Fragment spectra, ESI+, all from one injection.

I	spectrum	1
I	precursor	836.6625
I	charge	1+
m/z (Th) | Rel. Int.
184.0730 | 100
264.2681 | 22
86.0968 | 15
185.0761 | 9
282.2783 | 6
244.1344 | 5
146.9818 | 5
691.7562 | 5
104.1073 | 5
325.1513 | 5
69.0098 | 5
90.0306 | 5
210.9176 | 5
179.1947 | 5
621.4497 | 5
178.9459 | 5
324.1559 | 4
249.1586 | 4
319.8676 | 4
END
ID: Fragments with one fitting formula: 104.1073 C5H14NO+, 86.0968 C5H12N+. Eluted at 7.4 min.

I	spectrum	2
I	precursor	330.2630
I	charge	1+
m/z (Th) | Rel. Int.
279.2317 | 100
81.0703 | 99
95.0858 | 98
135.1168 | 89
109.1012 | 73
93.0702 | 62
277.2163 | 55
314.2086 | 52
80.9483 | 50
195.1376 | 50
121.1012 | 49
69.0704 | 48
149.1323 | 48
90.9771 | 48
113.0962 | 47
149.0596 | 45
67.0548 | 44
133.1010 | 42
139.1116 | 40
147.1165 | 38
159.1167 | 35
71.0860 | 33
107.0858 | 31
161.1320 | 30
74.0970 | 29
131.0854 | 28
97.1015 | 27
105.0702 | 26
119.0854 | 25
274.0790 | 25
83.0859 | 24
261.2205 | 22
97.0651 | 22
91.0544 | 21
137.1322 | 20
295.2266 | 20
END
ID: The ion is C18H36NO4+. Estimated probability 1.00. Eluted at 4.8 min.
Fragment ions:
  295.2266 C18H31O3+ loss of H2O + NH3
  277.2163 C18H29O2+ loss of 2 H2O + NH3
  161.1320 C12H17+
  159.1167 C12H15+
  149.1323 C11H17+
  149.0596 C9H9O2+
  147.1165 C11H15+
  139.1116 C9H15O+
  137.1322 C10H17+
  135.1168 C10H15+
  133.1010 C10H13+
  131.0854 C10H11+
  121.1012 C9H13+
  119.0854 C9H11+
  113.0962 C7H13O+
  109.1012 C8H13+
  107.0858 C8H11+
  105.0702 C8H9+
  97.1015 C7H13+
  97.0651 C6H9O+
  95.0858 C7H11+
  93.0702 C7H9+
  91.0544 C7H7+
  83.0859 C6H11+
  81.0703 C6H9+
  71.0860 C5H11+
  69.0704 C5H9+
  67.0548 C5H7+

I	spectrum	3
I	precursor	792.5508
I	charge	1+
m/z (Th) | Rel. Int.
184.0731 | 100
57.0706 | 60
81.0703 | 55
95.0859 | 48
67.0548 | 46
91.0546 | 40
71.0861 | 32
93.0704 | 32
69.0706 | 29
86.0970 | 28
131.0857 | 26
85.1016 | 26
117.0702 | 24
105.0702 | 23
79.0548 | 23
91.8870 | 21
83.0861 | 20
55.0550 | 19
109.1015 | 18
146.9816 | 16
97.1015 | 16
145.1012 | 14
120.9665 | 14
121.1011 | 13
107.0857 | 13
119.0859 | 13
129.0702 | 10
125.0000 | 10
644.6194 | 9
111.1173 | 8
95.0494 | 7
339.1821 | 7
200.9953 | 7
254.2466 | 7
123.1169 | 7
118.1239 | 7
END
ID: Likely the lipid PE 40:6 (C45H78NO8P, [M+H]+). Estimated probability 0.89. Eluted at 7.2 min.
Fragment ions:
  200.9953 C7H6O5P+
  184.0731 C5H15NO4P+
  145.1012 C11H13+
  131.0857 C10H11+
  129.0702 C10H9+
  125.0000 C2H6O4P+
  123.1169 C9H15+
  121.1011 C9H13+
  119.0859 C9H11+
  117.0702 C9H9+
  111.1173 C8H15+
  109.1015 C8H13+
  107.0857 C8H11+
  105.0702 C8H9+
  97.1015 C7H13+
  95.0859 C7H11+
  95.0494 C6H7O+
  93.0704 C7H9+
  91.0546 C7H7+
  86.0970 C5H12N+
  85.1016 C6H13+
  83.0861 C6H11+
  81.0703 C6H9+
  79.0548 C6H7+
  71.0861 C5H11+
  69.0706 C5H9+
  67.0548 C5H7+
  57.0706 C4H9+
  55.0550 C4H7+

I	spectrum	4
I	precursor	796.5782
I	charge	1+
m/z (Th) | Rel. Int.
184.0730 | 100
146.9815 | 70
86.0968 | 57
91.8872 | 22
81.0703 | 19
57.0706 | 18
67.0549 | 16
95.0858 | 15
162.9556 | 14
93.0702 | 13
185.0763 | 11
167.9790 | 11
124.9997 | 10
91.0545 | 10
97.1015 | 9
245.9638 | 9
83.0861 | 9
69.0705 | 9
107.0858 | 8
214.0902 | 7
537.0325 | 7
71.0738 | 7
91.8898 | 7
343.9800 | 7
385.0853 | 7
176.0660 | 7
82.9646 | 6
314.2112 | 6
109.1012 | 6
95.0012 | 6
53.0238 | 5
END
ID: Fragments with one fitting formula: 109.1012 C8H13+, 107.0858 C8H11+, 97.1015 C7H13+, 95.0858 C7H11+, 93.0702 C7H9+, 91.0545 C7H7+, 86.0968 C5H12N+, 81.0703 C6H9+. Eluted at 7.0 min.

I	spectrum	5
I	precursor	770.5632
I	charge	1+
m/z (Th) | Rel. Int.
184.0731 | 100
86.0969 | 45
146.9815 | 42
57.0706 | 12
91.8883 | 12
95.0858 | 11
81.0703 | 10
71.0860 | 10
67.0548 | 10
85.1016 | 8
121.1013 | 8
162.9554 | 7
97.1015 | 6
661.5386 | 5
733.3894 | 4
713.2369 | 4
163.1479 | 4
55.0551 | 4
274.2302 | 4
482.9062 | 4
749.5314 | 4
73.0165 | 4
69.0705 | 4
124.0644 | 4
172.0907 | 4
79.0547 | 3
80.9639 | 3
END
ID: Fragments with one fitting formula: 121.1013 C9H13+, 97.1015 C7H13+, 95.0858 C7H11+, 86.0969 C5H12N+, 85.1016 C6H13+, 81.0703 C6H9+, 71.0860 C5H11+. Eluted at 6.9 min.

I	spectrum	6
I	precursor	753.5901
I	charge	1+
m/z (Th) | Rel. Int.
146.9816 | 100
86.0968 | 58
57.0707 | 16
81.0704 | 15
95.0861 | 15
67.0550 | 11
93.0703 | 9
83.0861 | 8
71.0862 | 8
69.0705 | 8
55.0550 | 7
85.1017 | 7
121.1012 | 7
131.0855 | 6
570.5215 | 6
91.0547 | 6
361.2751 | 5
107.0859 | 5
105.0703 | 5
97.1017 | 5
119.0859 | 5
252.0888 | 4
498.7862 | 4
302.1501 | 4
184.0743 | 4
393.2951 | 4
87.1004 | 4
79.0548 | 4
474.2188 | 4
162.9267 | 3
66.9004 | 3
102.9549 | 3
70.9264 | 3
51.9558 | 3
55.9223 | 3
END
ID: A weak lead: SM 36:1;O2, C41H83N2O6P, [M+Na]+. Estimated probability 0.53. Eluted at 7.1 min.
Fragment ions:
  570.5215 C36H69NNaO2+
  302.1501 C12H26NNaO4P+
  146.9816 C2H5NaO4P+
  131.0855 C10H11+
  121.1012 C9H13+
  119.0859 C9H11+
  107.0859 C8H11+
  105.0703 C8H9+
  97.1017 C7H13+
  95.0861 C7H11+
  93.0703 C7H9+
  91.0547 C7H7+
  86.0968 C5H12N+
  85.1017 C6H13+
  83.0861 C6H11+
  81.0704 C6H9+
  71.0862 C5H11+
  69.0705 C5H9+
  67.0550 C5H7+
  57.0707 C4H9+
  55.0550 C4H7+

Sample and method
Organism: Homo sapiens
Instrument: Q Exactive
Study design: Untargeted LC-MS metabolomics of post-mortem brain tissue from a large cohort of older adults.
Run details: material: brain tissue
Study: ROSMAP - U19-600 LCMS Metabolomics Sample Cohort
Keywords: brain
